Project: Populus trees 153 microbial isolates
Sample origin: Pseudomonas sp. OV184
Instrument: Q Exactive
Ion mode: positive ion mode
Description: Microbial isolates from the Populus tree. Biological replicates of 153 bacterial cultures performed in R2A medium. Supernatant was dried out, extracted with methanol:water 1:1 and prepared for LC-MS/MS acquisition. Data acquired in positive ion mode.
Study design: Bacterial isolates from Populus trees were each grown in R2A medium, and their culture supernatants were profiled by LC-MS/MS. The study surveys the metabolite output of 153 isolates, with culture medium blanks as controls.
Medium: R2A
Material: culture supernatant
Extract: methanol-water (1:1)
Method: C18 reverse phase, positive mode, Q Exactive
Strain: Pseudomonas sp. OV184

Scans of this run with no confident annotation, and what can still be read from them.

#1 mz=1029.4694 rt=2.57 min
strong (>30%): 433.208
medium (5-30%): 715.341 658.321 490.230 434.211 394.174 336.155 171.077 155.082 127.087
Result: Likely formula C21H37N5O7S ([2M+Na]+, ion C42H74N10NaO14S2+). Another ion of the same compound would help confirm this. Estimated probability 0.76.
Annotated peaks: 171.077 = C7H11N2O3+; 155.082 = C7H11N2O2+; 127.087 = C6H11N2O+

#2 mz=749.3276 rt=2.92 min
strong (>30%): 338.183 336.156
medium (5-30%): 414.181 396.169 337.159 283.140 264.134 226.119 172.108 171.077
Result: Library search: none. Formula: undetermined. By mass alone: 172.108 C7H14N3O2+, 171.077 C7H11N2O3+.

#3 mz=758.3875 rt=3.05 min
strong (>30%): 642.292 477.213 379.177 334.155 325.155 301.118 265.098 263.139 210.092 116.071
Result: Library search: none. Tentative formulas, best first: C39H56N3O12+ 0.10. By mass alone: 116.071 C5H10NO2+.

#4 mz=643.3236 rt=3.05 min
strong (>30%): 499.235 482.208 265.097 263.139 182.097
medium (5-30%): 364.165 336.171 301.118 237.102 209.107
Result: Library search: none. Formula: undetermined.

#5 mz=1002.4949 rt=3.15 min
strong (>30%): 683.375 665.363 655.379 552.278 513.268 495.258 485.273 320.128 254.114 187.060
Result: Tentative composition C42H72N11O15S+. Estimated probability 0.51.

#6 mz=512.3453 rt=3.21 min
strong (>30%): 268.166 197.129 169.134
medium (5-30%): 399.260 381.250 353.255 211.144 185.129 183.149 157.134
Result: Likely formula C25H45N5O6 ([M+H]+, ion C25H46N5O6+). Estimated probability 0.86.
Annotated peaks: 399.260 = C19H35N4O5+; 381.250 = C19H33N4O4+; 353.255 = C18H33N4O3+; 268.166 = C13H22N3O3+; 211.144 = C11H19N2O2+; 197.129 = C10H17N2O2+; 185.129 = C9H17N2O2+; 183.149 = C10H19N2O+; 169.134 = C9H17N2O+; 157.134 = C8H17N2O+

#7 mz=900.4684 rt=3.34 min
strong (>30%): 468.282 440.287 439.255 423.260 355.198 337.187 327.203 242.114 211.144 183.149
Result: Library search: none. Formula: undetermined.

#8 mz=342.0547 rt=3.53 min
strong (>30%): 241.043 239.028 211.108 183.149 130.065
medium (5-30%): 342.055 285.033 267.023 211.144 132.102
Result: Tentative composition C16H12N3O4S+. Estimated probability 0.64.
Annotated peaks: 342.055 = C16H12N3O4S+ precursor; 285.033 = C14H9N2O3S+ (C2H3NO lost); 241.043 = C13H9N2OS+; 239.028 = C13H7N2OS+; 130.065 = C9H8N+
Chance of each structure for C16H13N3O5S [M+H-H2O]+: Indolokine A8, O=C(O)CNC(=O)C1=NC(C(=O)O)=C(c2c[nH]c3ccccc23)SC1 0.14; something else 0.86

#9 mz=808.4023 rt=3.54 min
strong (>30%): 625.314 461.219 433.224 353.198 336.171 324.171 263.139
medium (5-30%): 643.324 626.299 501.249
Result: Likely formula C44H53N7O8 ([M+H]+, ion C44H54N7O8+). Estimated probability 0.82.
Annotated peaks: 643.324 = C35H43N6O6+; 626.299 = C35H40N5O6+; 625.314 = C35H41N6O5+; 353.198 = C20H25N4O2+; 336.171 = C20H22N3O2+; 324.171 = C19H22N3O2+; 263.139 = C14H19N2O3+

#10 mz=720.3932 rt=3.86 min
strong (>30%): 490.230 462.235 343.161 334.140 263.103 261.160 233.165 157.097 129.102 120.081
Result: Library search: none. Formula: undetermined. By mass alone: 157.097 C7H13N2O2+, 120.081 C8H10N+. Often a marker: 120.081 (phenylalanine immonium); isomers are possible.

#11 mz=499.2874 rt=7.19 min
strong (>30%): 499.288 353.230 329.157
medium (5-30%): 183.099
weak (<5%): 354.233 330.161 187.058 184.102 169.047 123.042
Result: [M+Na]+ of C24H44O9; a weak lead is CCCCCCCC(CC(=O)O)OC(=O)CC(CCCCC)OC1OC(C)C(O)C(O)C1O or something close to it. Class: Fatty Acyls. Estimated probability 0.52.
Annotated peaks: 499.288 = C24H44NaO9+ precursor; 353.230 = C18H34NaO5+; 329.157 = C14H26NaO7+; 183.099 = C8H16NaO3+; 169.047 = C6H10NaO4+
Chance of each structure for C24H44O9 [M+Na]+: CCCCCCCC(CC(=O)O)OC(=O)CC(CCCCC)OC1OC(C)C(O)C(O)C1O 0.14; CCCCCCCC(CC(=O)OC(CCCCC)CC(=O)O)OC1OC(C)C(O)C(O)C1O (in silico) 0.05; something else 0.81

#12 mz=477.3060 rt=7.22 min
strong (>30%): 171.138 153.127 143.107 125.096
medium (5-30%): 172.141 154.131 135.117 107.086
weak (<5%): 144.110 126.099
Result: Likely formula C24H44O9 ([M+H]+, ion C24H45O9+). Estimated probability 0.98.
Annotated peaks: 171.138 = C10H19O2+; 153.127 = C10H17O+; 143.107 = C8H15O2+; 135.117 = C10H15+; 125.096 = C8H13O+; 107.086 = C8H11+
Chance of each structure for C24H44O9 [M+H]+: CCCCCCCC(CC(=O)O)OC(=O)CC(CCCCC)OC1OC(C)C(O)C(O)C1O 0.18; CCCCCCCC(CC(=O)OC(CCCCC)CC(=O)O)OC1OC(C)C(O)C(O)C1O (in silico) 0.07; something else 0.75

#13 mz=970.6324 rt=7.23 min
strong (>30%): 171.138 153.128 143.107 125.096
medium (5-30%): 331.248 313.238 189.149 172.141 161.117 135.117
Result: [2M+NH4]+ of C24H44O9; a weak lead is CCCCCCCCCC(CC(=O)O)OC(=O)CC(CCC)OC1OC(C)C(O)C(O)C1O or something close to it. Another ion of the same compound would help confirm this. Estimated probability 0.51.
Annotated peaks: 331.248 = C18H35O5+; 313.238 = C18H33O4+; 189.149 = C10H21O3+; 171.138 = C10H19O2+; 161.117 = C8H17O3+; 153.128 = C10H17O+; 143.107 = C8H15O2+; 135.117 = C10H15+; 125.096 = C8H13O+

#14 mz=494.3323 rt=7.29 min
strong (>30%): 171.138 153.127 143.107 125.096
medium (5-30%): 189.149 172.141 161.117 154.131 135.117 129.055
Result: Likely formula C24H44O9 ([M+NH4]+, ion C24H48NO9+). Estimated probability 0.99.
Annotated peaks: 189.149 = C10H21O3+; 171.138 = C10H19O2+; 161.117 = C8H17O3+; 153.127 = C10H17O+; 143.107 = C8H15O2+; 135.117 = C10H15+; 129.055 = C6H9O3+; 125.096 = C8H13O+
Chance of each structure for C24H44O9 [M+NH4]+: CCCCCCCC(CC(=O)O)OC(=O)CC(CCCCC)OC1OC(C)C(O)C(O)C1O 0.20; CCCCCCCC(CC(=O)OC(CCCCC)CC(=O)O)OC1OC(C)C(O)C(O)C1O (in silico) 0.04; something else 0.76

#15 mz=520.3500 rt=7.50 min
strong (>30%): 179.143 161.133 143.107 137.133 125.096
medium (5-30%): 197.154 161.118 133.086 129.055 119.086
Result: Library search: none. Tentative formulas, best first: C26H50NO9+ 0.14. By mass alone: 161.133 C12H17+, 161.118 C8H17O3+, 143.107 C8H15O2+, 137.133 C10H17+, 133.086 C6H13O3+, 129.055 C6H9O3+, 125.096 C8H13O+, 119.086 C9H11+. Often a marker: 133.086 (polyethylene glycol unit); isomers are possible.

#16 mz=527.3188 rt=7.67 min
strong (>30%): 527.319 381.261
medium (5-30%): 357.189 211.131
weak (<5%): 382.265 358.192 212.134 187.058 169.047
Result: Likely Rha-C10-C10, CCCCCCCC(CC(=O)O)OC(=O)CC(CCCCCCC)OC1OC(C)C(O)C(O)C1O or a close isomer (C26H48O9, [M+Na]+). Estimated probability 0.81.
Annotated peaks: 527.319 = C26H48NaO9+ precursor; 381.261 = C20H38NaO5+; 357.189 = C16H30NaO7+; 211.131 = C10H20NaO3+; 169.047 = C6H10NaO4+
Chance of each structure for C26H48O9 [M+Na]+: Rha-C10-C10, CCCCCCCC(CC(=O)O)OC(=O)CC(CCCCCCC)OC1OC(C)C(O)C(O)C1O 0.81; something else 0.19

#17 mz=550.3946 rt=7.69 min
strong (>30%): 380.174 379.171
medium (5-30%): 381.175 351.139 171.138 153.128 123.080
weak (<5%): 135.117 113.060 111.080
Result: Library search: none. Formula: undetermined. By mass alone: 171.138 C10H19O2+, 153.128 C10H17O+, 123.080 C8H11O+.

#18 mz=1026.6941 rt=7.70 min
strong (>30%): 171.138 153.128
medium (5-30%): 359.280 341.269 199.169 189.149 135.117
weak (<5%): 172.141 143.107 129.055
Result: Likely Rha-C10-C10, CCCCCCCC(CC(=O)O)OC(=O)CC(CCCCCCC)OC1OC(C)C(O)C(O)C1O or a close isomer (C26H48O9, [2M+NH4]+). Another ion of the same compound would help confirm this. Estimated probability 0.73.
Annotated peaks: 359.280 = C20H39O5+; 341.269 = C20H37O4+; 199.169 = C12H23O2+; 189.149 = C10H21O3+; 171.138 = C10H19O2+; 153.128 = C10H17O+; 135.117 = C10H15+

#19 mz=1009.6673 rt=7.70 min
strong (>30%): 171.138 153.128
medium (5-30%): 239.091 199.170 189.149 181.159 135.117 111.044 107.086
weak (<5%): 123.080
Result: Likely Rha-C10-C10, CCCCCCCC(CC(=O)O)OC(=O)CC(CCCCCCC)OC1OC(C)C(O)C(O)C1O or a close isomer (C26H48O9, [2M+H]+). Class: Fatty Acyls. Another ion of the same compound would help confirm this. Estimated probability 0.72.
Annotated peaks: 239.091 = C12H15O5+; 199.170 = C12H23O2+; 189.149 = C10H21O3+; 181.159 = C12H21O+; 171.138 = C10H19O2+; 153.128 = C10H17O+; 135.117 = C10H15+; 123.080 = C8H11O+; 111.044 = C6H7O2+; 107.086 = C8H11+

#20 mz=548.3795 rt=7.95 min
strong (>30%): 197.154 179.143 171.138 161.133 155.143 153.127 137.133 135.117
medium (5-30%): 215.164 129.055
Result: Likely formula C28H50O9 ([M+NH4]+, ion C28H54NO9+). Estimated probability 0.96.
Annotated peaks: 215.164 = C12H23O3+; 197.154 = C12H21O2+; 179.143 = C12H19O+; 171.138 = C10H19O2+; 161.133 = C12H17+; 155.143 = C10H19O+; 153.127 = C10H17O+; 137.133 = C10H17+; 135.117 = C10H15+; 129.055 = C6H9O3+
Chance of each structure for C28H50O9 [M+NH4]+: CCCCCCC=CCC(CC(=O)OC(CCCCCCC)CC(=O)O)OC1OC(C)C(O)C(O)C1O 0.29; CCCCCCC=CCC(CC(=O)O)OC(=O)CC(CCCCCCC)OC1OC(C)C(O)C(O)C1O (in silico) 0.04; something else 0.67

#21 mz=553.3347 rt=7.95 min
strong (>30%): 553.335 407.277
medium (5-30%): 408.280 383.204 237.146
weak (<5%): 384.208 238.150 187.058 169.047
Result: Likely formula C28H50O9 ([M+Na]+, ion C28H50NaO9+). Estimated probability 1.00.
Annotated peaks: 553.335 = C28H50NaO9+ precursor; 407.277 = C22H40NaO5+; 383.204 = C18H32NaO7+; 237.146 = C12H22NaO3+; 169.047 = C6H10NaO4+
Chance of each structure for C28H50O9 [M+Na]+: CCCCCCC=CCC(CC(=O)OC(CCCCCCC)CC(=O)O)OC1OC(C)C(O)C(O)C1O 0.30; CCCCC=CCC(CC(=O)OC(CCCCCCCCC)CC(=O)O)OC1OC(C)C(O)C(O)C1O 0.06; something else 0.64

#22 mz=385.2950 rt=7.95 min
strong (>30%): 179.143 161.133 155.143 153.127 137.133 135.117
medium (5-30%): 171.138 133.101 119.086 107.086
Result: Tentative composition C22H41O5+. Estimated probability 0.72.
Annotated peaks: 179.143 = C12H19O+; 171.138 = C10H19O2+; 161.133 = C12H17+; 155.143 = C10H19O+; 153.127 = C10H17O+; 137.133 = C10H17+; 135.117 = C10H15+; 133.101 = C10H13+; 119.086 = C9H11+; 107.086 = C8H11+

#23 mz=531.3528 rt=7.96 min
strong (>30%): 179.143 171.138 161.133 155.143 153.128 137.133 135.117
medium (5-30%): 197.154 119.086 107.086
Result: Likely formula C28H50O9 ([M+H]+, ion C28H51O9+). Estimated probability 0.94.
Annotated peaks: 197.154 = C12H21O2+; 179.143 = C12H19O+; 171.138 = C10H19O2+; 161.133 = C12H17+; 155.143 = C10H19O+; 153.128 = C10H17O+; 137.133 = C10H17+; 135.117 = C10H15+; 119.086 = C9H11+; 107.086 = C8H11+
Chance of each structure for C28H50O9 [M+H]+: CCCCCCC=CCC(CC(=O)OC(CCCCCCC)CC(=O)O)OC1OC(C)C(O)C(O)C1O 0.30; CCCCCCC=CCC(CC(=O)O)OC(=O)CC(CCCCCCC)OC1OC(C)C(O)C(O)C1O (in silico) 0.05; something else 0.65

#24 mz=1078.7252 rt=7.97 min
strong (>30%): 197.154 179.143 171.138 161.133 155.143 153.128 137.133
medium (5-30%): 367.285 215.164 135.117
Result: [2M+NH4]+ of C28H50O9; a weak lead is CCCCC=CCC(CC(=O)OC(CCCCCCCCC)CC(=O)O)OC1OC(C)C(O)C(O)C1O or something close to it. Class: Fatty Acyls. Another ion of the same compound would help confirm this. Estimated probability 0.52.
Annotated peaks: 367.285 = C22H39O4+; 215.164 = C12H23O3+; 197.154 = C12H21O2+; 179.143 = C12H19O+; 171.138 = C10H19O2+; 161.133 = C12H17+; 155.143 = C10H19O+; 153.128 = C10H17O+; 137.133 = C10H17+; 135.117 = C10H15+

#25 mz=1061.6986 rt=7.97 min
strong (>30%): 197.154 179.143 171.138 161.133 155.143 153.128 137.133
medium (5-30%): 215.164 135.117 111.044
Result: [2M+H]+ of C28H50O9; a weak lead is CCCCC=CCC(CC(=O)OC(CCCCCCCCC)CC(=O)O)OC1OC(C)C(O)C(O)C1O or something close to it. Class: Fatty Acyls. Another ion of the same compound would help confirm this. Estimated probability 0.52.
Annotated peaks: 215.164 = C12H23O3+; 197.154 = C12H21O2+; 179.143 = C12H19O+; 171.138 = C10H19O2+; 161.133 = C12H17+; 155.143 = C10H19O+; 153.128 = C10H17O+; 137.133 = C10H17+; 135.117 = C10H15+; 111.044 = C6H7O2+

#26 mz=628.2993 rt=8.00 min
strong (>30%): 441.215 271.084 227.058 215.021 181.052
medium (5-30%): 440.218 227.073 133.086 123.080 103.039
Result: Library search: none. Formula: undetermined. By mass alone: 133.086 C6H13O3+, 123.080 C8H11O+, 103.039 C4H7O3+. Often a marker: 133.086 (polyethylene glycol unit); isomers are possible.

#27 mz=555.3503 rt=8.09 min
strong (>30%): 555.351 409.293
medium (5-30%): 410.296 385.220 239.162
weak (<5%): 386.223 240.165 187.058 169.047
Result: [M+Na]+ of C28H52O9; a weak lead is CCCCCCCCCC(CC(=O)OC(CCCCCCC)CC(=O)O)OC1OC(C)C(O)C(O)C1O or something close to it. Class: Fatty Acyls. Estimated probability 0.52.
Annotated peaks: 555.351 = C28H52NaO9+ precursor; 409.293 = C22H42NaO5+; 385.220 = C18H34NaO7+; 239.162 = C12H24NaO3+; 169.047 = C6H10NaO4+
Chance of each structure for C28H52O9 [M+Na]+: CCCCCCCCCC(CC(=O)OC(CCCCCCC)CC(=O)O)OC1OC(C)C(O)C(O)C1O 0.34; CCCCCCCCCC(CC(=O)O)OC(=O)CC(CCCCCCC)OC1OC(C)C(O)C(O)C1O 0.08; something else 0.58

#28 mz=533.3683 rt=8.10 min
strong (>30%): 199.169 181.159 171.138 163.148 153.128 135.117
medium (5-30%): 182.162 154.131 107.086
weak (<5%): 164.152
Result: [M+H]+ of C28H52O9; a weak lead is CCCCCCCCCC(CC(=O)OC(CCCCCCC)CC(=O)O)OC1OC(C)C(O)C(O)C1O or something close to it. Class: Fatty Acyls. Estimated probability 0.53.
Annotated peaks: 199.169 = C12H23O2+; 181.159 = C12H21O+; 171.138 = C10H19O2+; 163.148 = C12H19+; 153.128 = C10H17O+; 135.117 = C10H15+; 107.086 = C8H11+
Chance of each structure for C28H52O9 [M+H]+: CCCCCCCCCC(CC(=O)OC(CCCCCCC)CC(=O)O)OC1OC(C)C(O)C(O)C1O 0.26; CCCCCCCCCC(CC(=O)O)OC(=O)CC(CCCCCCC)OC1OC(C)C(O)C(O)C1O 0.18; something else 0.56

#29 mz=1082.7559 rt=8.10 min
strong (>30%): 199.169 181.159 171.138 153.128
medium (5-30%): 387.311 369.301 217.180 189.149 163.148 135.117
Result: [2M+NH4]+ of C28H52O9; a weak lead is CCCCCCCCCC(CC(=O)OC(CCCCCCC)CC(=O)O)OC1OC(C)C(O)C(O)C1O or something close to it. Class: Fatty Acyls. Another ion of the same compound would help confirm this. Estimated probability 0.52.
Annotated peaks: 387.311 = C22H43O5+; 369.301 = C22H41O4+; 217.180 = C12H25O3+; 199.169 = C12H23O2+; 189.149 = C10H21O3+; 181.159 = C12H21O+; 171.138 = C10H19O2+; 163.148 = C12H19+; 153.128 = C10H17O+; 135.117 = C10H15+

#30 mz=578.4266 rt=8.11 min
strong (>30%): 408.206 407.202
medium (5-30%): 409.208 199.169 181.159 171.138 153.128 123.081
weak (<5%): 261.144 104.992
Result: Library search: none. Formula: undetermined. By mass alone: 171.138 C10H19O2+, 153.128 C10H17O+, 123.081 C8H11O+.

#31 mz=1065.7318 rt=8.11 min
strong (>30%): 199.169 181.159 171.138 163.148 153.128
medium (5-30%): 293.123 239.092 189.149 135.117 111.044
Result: [2M+H]+ of C28H52O9; a weak lead is CCCCCCCCCC(CC(=O)OC(CCCCCCC)CC(=O)O)OC1OC(C)C(O)C(O)C1O or something close to it. Class: Fatty Acyls. Another ion of the same compound would help confirm this. Estimated probability 0.52.
Annotated peaks: 293.123 = C12H21O8+; 239.092 = C12H15O5+; 199.169 = C12H23O2+; 189.149 = C10H21O3+; 181.159 = C12H21O+; 171.138 = C10H19O2+; 163.148 = C12H19+; 153.128 = C10H17O+; 135.117 = C10H15+; 111.044 = C6H7O2+

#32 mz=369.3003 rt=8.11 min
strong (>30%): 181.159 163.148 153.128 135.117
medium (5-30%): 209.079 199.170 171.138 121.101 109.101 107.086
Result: Tentatively the lipid FA 12:1 ester of 3-hydroxydecanoic acid (C22H40O4, [M+H]+). Estimated probability 0.52.
Annotated peaks: 199.170 = C12H23O2+; 181.159 = C12H21O+; 171.138 = C10H19O2+; 163.148 = C12H19+; 153.128 = C10H17O+; 135.117 = C10H15+; 121.101 = C9H13+; 109.101 = C8H13+; 107.086 = C8H11+

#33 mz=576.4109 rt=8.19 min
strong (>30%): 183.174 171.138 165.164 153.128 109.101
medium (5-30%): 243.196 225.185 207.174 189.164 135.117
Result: Likely formula C30H54O9 ([M+NH4]+, ion C30H58NO9+). Class: Fatty Acyls. Estimated probability 1.00.
Annotated peaks: 243.196 = C14H27O3+; 225.185 = C14H25O2+; 207.174 = C14H23O+; 189.164 = C14H21+; 183.174 = C12H23O+; 171.138 = C10H19O2+; 165.164 = C12H21+; 153.128 = C10H17O+; 135.117 = C10H15+; 109.101 = C8H13+
Chance of each structure for C30H54O9 [M+NH4]+: CCCCCCC=CCCCC(CC(=O)OC(CCCCCCC)CC(=O)O)OC1OC(C)C(O)C(O)C1O 0.14; something else 0.86

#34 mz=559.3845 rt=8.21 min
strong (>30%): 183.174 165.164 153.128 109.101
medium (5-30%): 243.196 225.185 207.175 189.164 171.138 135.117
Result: [M+H]+ of C30H54O9; a weak lead is CCCCCCCCC=CCC(CC(=O)OC(CCCCCCC)CC(=O)O)OC1OC(C)C(O)C(O)C1O or something close to it. Class: Fatty Acyls. Estimated probability 0.50.
Annotated peaks: 243.196 = C14H27O3+; 225.185 = C14H25O2+; 207.175 = C14H23O+; 189.164 = C14H21+; 183.174 = C12H23O+; 171.138 = C10H19O2+; 165.164 = C12H21+; 153.128 = C10H17O+; 135.117 = C10H15+; 109.101 = C8H13+
